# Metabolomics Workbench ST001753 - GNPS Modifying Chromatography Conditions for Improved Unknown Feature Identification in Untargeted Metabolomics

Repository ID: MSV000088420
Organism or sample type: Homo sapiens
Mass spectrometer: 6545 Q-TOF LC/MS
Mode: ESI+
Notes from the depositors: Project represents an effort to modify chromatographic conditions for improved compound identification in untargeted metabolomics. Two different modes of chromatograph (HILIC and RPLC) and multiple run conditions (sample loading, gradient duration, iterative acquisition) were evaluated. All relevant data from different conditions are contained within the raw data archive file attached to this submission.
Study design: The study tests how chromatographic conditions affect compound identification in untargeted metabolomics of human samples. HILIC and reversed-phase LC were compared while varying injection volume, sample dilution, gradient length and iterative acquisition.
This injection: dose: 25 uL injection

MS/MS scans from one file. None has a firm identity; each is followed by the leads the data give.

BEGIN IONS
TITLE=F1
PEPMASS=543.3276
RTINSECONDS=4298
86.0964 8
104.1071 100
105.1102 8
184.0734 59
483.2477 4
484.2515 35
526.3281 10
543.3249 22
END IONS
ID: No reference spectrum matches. No confident formula. Precursor loses C3H9N to 484.2515. Low-mass fragments fit 104.1071 C5H14NO+, 86.0964 C5H12N+. Possible markers: 104.1071 (choline).

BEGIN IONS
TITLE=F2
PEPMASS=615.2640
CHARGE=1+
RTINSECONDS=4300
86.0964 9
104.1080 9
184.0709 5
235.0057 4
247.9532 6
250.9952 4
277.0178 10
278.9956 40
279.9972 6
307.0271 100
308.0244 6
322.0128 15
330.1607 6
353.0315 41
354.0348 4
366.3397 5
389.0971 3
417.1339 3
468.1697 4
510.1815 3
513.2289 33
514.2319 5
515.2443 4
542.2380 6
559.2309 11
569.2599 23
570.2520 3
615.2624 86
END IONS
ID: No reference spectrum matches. No confident formula. Low-mass fragments fit 104.1080 C5H14NO+, 86.0964 C5H12N+.

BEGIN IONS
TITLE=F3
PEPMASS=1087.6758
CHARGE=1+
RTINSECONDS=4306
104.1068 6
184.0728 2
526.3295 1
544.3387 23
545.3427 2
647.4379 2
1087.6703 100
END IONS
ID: Best ion formula, uncertain: C56H101N2O14P2+.

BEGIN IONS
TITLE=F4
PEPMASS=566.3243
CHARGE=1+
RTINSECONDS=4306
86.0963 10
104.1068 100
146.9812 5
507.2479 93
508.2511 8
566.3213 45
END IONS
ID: Likely the lipid LPC 20:4 (C28H50NO7P, [M+Na]+). Confidence 0.89.
Peaks:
- 86.0963 C5H12N+
- 104.1068 C5H14NO+
- 146.9812 C2H5NaO4P+
- 507.2479 C25H41NaO7P+ loss of C3H9N
- 566.3213 C28H50NNaO7P+ precursor

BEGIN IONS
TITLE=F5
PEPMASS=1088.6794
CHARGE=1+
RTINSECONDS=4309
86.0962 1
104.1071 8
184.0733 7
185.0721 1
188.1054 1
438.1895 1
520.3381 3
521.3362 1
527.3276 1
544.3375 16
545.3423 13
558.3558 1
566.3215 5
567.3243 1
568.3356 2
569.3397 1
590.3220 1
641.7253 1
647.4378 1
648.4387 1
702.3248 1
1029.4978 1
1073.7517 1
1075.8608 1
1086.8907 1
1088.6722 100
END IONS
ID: Best ion formula, uncertain: C56H101N2O14P2+. What was isolated is the M+1 isotope of that ion.

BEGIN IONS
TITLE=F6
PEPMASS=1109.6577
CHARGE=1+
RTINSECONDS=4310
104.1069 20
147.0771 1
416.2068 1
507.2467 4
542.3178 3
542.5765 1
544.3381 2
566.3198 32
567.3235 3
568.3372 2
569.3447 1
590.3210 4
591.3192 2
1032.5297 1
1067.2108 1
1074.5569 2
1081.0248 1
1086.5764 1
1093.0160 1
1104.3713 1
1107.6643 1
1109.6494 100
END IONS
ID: Best ion formula, uncertain: C56H100N2NaO14P2+.

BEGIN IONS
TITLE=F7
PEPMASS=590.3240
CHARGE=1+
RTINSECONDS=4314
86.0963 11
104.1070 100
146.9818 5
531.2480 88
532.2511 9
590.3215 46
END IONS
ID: Tentatively the lipid LPC 22:6 (C30H50NO7P, [M+Na]+). Confidence 0.68.
Peaks:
- 86.0963 C5H12N+
- 104.1070 C5H14NO+
- 146.9818 C2H5NaO4P+
- 531.2480 C27H41NaO7P+ loss of C3H9N
- 590.3215 C30H50NNaO7P+ precursor

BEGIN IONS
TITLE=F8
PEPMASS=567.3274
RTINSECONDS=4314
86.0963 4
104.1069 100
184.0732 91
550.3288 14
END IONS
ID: Best ion formula, uncertain: C29H48N2O7P+. Another ion of the same compound would help confirm this. Confidence 0.65.
Peaks:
- 86.0963 C5H12N+
- 104.1069 C5H14NO+
- 184.0732 C5H15NO4P+

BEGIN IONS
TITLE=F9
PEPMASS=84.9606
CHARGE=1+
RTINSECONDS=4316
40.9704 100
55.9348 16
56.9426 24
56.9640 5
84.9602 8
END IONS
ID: Likely inorganic or metal-containing ion. Confidence 0.80.

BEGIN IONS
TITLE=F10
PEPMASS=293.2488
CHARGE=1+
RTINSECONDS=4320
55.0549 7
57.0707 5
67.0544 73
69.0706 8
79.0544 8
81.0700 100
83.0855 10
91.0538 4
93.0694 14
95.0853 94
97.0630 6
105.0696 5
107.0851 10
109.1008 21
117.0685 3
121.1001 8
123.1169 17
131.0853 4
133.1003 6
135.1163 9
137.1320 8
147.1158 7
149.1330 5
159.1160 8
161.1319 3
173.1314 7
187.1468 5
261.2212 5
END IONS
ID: Tentatively the lipid FA 18:3 methyl ester (C19H32O2, [M+H]+). Confidence 0.59.
Peaks:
- 55.0549 C4H7+
- 57.0707 C4H9+
- 67.0544 C5H7+
- 69.0706 C5H9+
- 79.0544 C6H7+
- 81.0700 C6H9+
- 83.0855 C6H11+
- 93.0694 C7H9+
- 95.0853 C7H11+ loss of C12H22O2
- 105.0696 C8H9+ loss of C11H24O2
- 107.0851 C8H11+ loss of C11H22O2
- 109.1008 C8H13+ loss of C11H20O2
- 121.1001 C9H13+ loss of C10H20O2
- 123.1169 C9H15+ loss of C10H18O2
- 133.1003 C10H13+ loss of C9H20O2
- 135.1163 C10H15+ loss of C9H18O2
- 137.1320 C10H17+ loss of C9H16O2
- 147.1158 C11H15+ loss of C8H18O2
- 149.1330 C11H17+ loss of C8H16O2
- 159.1160 C12H15+ loss of C7H18O2
- 261.2212 C18H29O+ loss of CH4O

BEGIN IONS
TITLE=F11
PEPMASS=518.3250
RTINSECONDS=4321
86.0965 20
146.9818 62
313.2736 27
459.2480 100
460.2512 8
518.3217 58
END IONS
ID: Tentatively the lipid LPC 16:0 (C24H50NO7P, [M+Na]+). Confidence 0.63.
Peaks:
- 86.0965 C5H12N+
- 146.9818 C2H5NaO4P+
- 313.2736 C19H37O3+
- 459.2480 C21H41NaO7P+ loss of C3H9N
- 518.3217 C24H50NNaO7P+ precursor

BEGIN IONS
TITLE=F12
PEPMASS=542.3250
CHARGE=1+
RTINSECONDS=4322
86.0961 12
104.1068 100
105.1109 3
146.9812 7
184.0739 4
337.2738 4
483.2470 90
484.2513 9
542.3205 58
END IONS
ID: C26H50NNaO7P+; most likely C26H50NO7P as [M+Na]+. No structure assigned. Confidence 0.97.
Peaks:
- 86.0961 C5H12N+
- 104.1068 C5H14NO+
- 146.9812 C2H5NaO4P+
- 483.2470 C23H41NaO7P+ loss of C3H9N
- 542.3205 C26H50NNaO7P+ precursor

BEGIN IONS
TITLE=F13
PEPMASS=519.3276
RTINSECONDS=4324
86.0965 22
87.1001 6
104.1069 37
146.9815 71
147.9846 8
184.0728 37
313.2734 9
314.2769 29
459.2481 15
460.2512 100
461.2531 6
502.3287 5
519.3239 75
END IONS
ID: Tentatively the lipid LPC 16:0 (C24H50NO7P, [M+Na]+). What was isolated is the M+1 isotope of that ion. Confidence 0.58.

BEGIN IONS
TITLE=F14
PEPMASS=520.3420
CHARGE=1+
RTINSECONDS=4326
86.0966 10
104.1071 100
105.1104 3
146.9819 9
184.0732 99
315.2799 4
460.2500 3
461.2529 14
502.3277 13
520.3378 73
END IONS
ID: Tentatively the lipid LPC 18:2 (C26H50NO7P, [M+H]+). Confidence 0.60.
Peaks:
- 86.0966 C5H12N+
- 104.1071 C5H14NO+
- 184.0732 C5H15NO4P+
- 502.3277 C26H49NO6P+ loss of H2O
- 520.3378 C26H51NO7P+ precursor

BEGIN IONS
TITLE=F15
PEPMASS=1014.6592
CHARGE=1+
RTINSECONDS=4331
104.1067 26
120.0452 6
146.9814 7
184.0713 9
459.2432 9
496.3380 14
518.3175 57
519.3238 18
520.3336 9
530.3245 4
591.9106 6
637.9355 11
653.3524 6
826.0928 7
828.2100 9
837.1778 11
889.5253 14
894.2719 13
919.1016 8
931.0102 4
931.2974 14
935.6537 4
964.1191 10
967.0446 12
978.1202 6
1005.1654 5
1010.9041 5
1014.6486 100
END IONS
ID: Ion formula C48H100N2NaO14P2+; adduct and structure open. What was isolated is the M+1 isotope of that ion.

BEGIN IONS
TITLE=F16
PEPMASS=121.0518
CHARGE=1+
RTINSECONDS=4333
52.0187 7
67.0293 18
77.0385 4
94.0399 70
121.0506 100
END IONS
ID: Likely Purine, c1ncc2nc[nH]c2n1 (C5H4N4, [M+H]+). Confidence 0.86.
Peaks:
- 52.0187 C3H2N+ loss of C2H3N3
- 67.0293 C3H3N2+ loss of C2H2N2
- 94.0399 C4H4N3+ loss of HCN
- 121.0506 C5H5N4+ precursor
Chance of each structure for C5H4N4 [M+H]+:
- Purine, c1ncc2nc[nH]c2n1 0.86
- none of these 0.14

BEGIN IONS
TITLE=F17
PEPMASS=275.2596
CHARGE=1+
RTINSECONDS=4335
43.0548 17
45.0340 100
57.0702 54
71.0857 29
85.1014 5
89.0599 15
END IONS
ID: Likely 2-(2-dodecoxyethoxy)ethanol, CCCCCCCCCCCCOCCOCCO or a close isomer (C16H34O3, [M+H]+). Confidence 0.74.
Peaks:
- 43.0548 C3H7+
- 45.0340 C2H5O+
- 57.0702 C4H9+
- 71.0857 C5H11+
- 85.1014 C6H13+ loss of C10H22O3
Chance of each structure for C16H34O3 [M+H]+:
- 2-(2-dodecoxyethoxy)ethanol, CCCCCCCCCCCCOCCOCCO 0.74
- none of these 0.26

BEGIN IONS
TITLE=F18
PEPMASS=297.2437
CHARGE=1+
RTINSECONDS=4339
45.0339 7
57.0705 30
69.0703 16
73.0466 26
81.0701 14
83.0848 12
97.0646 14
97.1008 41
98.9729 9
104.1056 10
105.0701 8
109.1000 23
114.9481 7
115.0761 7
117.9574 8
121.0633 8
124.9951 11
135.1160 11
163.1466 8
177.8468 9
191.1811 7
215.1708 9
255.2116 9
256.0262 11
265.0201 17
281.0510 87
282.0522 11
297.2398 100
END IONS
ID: Best ion formula, uncertain: C16H34NaO3+. Another ion of the same compound would help confirm this.

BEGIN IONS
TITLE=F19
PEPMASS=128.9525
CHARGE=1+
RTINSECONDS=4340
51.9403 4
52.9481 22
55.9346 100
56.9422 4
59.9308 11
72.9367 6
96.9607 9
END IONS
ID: Likely inorganic or metal-containing ion. Confidence 0.80.
